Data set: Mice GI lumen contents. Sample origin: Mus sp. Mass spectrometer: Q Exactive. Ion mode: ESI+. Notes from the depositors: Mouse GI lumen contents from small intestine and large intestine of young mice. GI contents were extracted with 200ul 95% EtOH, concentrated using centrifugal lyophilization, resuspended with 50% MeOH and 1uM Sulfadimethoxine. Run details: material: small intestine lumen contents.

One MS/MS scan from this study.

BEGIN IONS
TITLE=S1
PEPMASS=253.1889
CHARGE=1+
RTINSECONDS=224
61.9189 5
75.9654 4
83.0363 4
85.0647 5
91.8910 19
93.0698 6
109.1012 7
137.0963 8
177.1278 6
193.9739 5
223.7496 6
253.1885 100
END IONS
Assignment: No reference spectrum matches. Formula: undetermined. Fragments with one fitting formula: 85.0647 C5H9O+.
